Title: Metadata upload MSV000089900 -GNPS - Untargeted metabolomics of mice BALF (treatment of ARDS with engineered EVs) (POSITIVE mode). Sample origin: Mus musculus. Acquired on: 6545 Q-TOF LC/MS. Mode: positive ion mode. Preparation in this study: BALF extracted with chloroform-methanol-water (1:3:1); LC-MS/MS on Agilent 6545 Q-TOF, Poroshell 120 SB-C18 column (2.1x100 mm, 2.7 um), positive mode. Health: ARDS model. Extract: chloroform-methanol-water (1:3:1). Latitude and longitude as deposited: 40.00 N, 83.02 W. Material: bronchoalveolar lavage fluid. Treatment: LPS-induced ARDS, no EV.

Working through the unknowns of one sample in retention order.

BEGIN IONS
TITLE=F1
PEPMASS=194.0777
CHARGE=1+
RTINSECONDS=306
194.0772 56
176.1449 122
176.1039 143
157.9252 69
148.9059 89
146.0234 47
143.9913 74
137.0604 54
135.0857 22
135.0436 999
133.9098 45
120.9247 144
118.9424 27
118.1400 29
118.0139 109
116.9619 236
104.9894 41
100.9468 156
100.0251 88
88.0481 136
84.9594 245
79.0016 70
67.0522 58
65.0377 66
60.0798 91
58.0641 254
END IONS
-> No annotation.

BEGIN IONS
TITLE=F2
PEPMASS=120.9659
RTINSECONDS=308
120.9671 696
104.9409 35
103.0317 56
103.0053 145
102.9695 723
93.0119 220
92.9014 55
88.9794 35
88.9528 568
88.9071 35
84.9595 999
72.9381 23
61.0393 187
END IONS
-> Reads as inorganic or metal-containing ion.

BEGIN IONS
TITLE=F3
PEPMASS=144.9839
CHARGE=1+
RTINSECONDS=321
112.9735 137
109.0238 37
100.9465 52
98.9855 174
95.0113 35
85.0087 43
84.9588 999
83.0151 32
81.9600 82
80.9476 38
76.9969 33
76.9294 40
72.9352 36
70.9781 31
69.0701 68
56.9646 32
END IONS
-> Reads as inorganic or metal-containing ion.
